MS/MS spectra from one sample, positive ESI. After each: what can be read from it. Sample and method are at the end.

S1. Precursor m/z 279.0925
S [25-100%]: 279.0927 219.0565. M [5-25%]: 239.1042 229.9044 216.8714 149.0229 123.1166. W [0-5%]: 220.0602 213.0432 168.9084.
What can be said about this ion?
The ion is C18H16OP+. This scan alone may not settle the call. Retention time: 8.2 min.

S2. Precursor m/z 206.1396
S [25-100%]: 165.1132 [C8H13N4+ (C2H3N lost)] 124.0869 [C6H10N3+ (C4H6N2 lost)] 115.9641 73.0653. M [5-25%]: 166.0972 165.0769 149.0707 148.0867 [C8H10N3+ (C2H6N2 lost)] 137.0819 [C6H9N4+ (C4H7N lost)] 83.0608 [C4H7N2+ (C6H9N3 lost)].
Best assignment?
The ion is C10H16N5+. This scan alone may not settle the call. Estimated probability 0.95. Retention time: 8.2 min.

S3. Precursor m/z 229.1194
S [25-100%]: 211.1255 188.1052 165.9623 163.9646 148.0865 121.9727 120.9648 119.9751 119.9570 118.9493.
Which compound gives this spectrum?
Best ion formula, uncertain: C11H13N6+. The call may need more than this one scan. Much of the strong signal is not assigned to this ion. Retention time: 8.2 min.

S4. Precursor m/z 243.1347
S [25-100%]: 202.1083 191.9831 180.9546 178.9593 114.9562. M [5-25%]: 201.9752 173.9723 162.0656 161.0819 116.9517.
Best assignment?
Best ion formula, uncertain: C12H15N6+. Another ion of the same compound would help confirm this. Much of the strong signal is not assigned to this ion. Retention time: 8.2 min.

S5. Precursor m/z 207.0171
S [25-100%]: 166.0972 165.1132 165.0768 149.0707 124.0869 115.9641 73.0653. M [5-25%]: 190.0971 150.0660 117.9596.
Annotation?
Likely inorganic or metal-containing ion. This scan alone may not settle the call. Estimated probability 0.78. Retention time: 8.2 min.

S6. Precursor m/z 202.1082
S [25-100%]: 189.1132 165.1131 163.0974 [C8H11N4+ (C2HN lost)] 148.0866 [C8H10N3+ (C2H2N2 lost)] 131.9740 124.0868 [C6H10N3+ (C4H2N2 lost)] 122.0712 [C6H8N3+ (C4H4N2 lost)] 113.9637 107.0604 [C6H7N2+ (C4H5N3 lost)] 83.0608 [C4H7N2+ (C6H5N3 lost)].
What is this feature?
Ion C10H12N5+, likely [M+H]+ of C10H11N5; structure open. This scan alone may not settle the call. Estimated probability 0.81. Retention time: 8.3 min.
Chance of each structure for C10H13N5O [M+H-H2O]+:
  Zeatin, CC(=CCNc1nc[nH]c2ncnc1-2)CO, p=0.12
  not listed, p=0.88

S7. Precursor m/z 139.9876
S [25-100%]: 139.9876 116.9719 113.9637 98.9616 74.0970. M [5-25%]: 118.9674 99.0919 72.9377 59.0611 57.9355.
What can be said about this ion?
Likely inorganic or metal-containing ion. This scan alone may not settle the call. Estimated probability 0.78. Retention time: 8.3 min.

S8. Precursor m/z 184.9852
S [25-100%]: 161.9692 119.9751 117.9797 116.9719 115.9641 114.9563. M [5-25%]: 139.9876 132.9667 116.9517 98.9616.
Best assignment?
Likely inorganic or metal-containing ion. Estimated probability 0.80. Retention time: 8.3 min.

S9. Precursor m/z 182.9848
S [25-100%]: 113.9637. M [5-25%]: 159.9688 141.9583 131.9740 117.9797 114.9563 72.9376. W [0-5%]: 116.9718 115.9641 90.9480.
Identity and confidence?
Likely inorganic or metal-containing ion. Estimated probability 0.80. Retention time: 8.4 min.

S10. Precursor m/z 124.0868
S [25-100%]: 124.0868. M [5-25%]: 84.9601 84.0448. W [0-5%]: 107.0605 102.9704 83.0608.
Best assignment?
Best ion formula, uncertain: C6H10N3+. Retention time: 8.4 min.

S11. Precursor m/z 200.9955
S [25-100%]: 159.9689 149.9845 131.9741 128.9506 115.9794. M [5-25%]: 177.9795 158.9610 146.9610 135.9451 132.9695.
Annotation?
Likely inorganic or metal-containing ion. Estimated probability 0.80. Retention time: 8.4 min.

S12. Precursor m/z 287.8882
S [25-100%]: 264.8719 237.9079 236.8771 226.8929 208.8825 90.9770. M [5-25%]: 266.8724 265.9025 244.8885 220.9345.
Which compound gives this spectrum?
Likely inorganic or metal-containing ion. Estimated probability 0.80. Retention time: 8.4 min.

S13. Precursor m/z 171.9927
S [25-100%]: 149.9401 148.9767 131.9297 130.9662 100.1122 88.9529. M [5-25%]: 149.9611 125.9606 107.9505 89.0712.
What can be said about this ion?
Likely inorganic or metal-containing ion. Estimated probability 0.80. Retention time: 8.4 min.

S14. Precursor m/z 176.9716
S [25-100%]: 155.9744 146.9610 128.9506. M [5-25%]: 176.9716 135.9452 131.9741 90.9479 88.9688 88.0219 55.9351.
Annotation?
Likely inorganic or metal-containing ion. Estimated probability 0.80. Retention time: 8.4 min.

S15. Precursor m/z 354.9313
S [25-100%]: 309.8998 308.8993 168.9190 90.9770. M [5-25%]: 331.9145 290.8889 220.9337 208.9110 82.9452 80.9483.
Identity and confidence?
Likely inorganic or metal-containing ion. Estimated probability 0.80. Retention time: 8.4 min.

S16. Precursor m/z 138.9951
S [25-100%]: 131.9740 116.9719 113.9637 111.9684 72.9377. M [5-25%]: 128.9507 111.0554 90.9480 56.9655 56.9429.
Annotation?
Likely inorganic or metal-containing ion. Estimated probability 0.80. Retention time: 8.5 min.

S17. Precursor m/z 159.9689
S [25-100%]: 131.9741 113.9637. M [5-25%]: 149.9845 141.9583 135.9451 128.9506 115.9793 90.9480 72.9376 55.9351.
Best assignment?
Likely inorganic or metal-containing ion. Estimated probability 0.80. Retention time: 8.5 min.

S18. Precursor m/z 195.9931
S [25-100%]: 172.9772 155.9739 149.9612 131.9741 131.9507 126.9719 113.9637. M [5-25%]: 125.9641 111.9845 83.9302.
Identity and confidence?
Likely inorganic or metal-containing ion. Estimated probability 0.80. Retention time: 8.5 min.

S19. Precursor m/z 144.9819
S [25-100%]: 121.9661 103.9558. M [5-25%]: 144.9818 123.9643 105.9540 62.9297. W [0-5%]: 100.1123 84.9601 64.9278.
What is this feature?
Likely inorganic or metal-containing ion. Estimated probability 0.80. Retention time: 8.5 min.

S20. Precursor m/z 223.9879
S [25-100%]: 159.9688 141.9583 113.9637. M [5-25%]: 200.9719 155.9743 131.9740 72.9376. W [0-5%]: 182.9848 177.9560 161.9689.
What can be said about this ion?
Likely inorganic or metal-containing ion. Estimated probability 0.80. Retention time: 8.5 min.

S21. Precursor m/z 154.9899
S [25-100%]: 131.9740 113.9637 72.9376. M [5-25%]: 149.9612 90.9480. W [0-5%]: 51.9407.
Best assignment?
Likely inorganic or metal-containing ion. Estimated probability 0.80. Retention time: 8.6 min.

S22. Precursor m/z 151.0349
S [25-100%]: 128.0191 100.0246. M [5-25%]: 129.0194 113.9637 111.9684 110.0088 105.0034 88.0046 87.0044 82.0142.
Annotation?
Likely magnesium adduct ion: MgC5H7N2O2+. Estimated probability 0.79. Retention time: 8.6 min.

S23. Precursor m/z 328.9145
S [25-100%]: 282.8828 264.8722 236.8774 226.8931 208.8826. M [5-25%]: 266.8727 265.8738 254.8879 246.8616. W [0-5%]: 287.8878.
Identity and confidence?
Likely inorganic or metal-containing ion. Estimated probability 0.80. Retention time: 8.6 min.

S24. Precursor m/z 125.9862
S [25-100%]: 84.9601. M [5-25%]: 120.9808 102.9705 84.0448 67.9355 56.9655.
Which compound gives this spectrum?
Likely calcium adduct ion: CaC3H4NO2+. Estimated probability 0.65. Retention time: 8.6 min.

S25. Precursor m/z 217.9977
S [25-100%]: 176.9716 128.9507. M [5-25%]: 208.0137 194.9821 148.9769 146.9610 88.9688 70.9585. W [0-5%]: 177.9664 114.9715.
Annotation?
Likely inorganic or metal-containing ion. Estimated probability 0.80. Retention time: 8.6 min.

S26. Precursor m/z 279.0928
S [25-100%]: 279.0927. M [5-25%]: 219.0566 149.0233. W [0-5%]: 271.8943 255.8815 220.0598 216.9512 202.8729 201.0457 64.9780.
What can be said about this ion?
The ion is C18H16OP+. Retention time: 8.6 min.

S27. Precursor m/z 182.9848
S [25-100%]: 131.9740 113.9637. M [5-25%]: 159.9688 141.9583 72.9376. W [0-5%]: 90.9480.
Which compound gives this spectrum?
Likely inorganic or metal-containing ion. Estimated probability 0.80. Retention time: 8.7 min.

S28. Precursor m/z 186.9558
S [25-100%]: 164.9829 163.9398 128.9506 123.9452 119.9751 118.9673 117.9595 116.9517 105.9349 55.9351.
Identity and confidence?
Likely inorganic or metal-containing ion. Estimated probability 0.80. Retention time: 8.7 min.

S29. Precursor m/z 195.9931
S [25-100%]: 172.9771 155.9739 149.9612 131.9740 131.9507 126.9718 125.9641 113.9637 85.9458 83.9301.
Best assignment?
Likely inorganic or metal-containing ion. Estimated probability 0.80. Retention time: 8.7 min.

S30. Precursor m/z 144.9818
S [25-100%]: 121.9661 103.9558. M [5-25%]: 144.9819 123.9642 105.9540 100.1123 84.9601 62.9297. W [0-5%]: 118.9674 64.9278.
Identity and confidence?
Likely inorganic or metal-containing ion. Estimated probability 0.80. Retention time: 8.7 min.

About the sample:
Organism or sample type: Homo sapiens
Mass spectrometer: Q Exactive
Study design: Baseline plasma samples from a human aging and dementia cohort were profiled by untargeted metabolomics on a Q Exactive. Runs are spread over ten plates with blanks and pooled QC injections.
Material: blood plasma
Dataset: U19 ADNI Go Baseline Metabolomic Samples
Tags: plasma
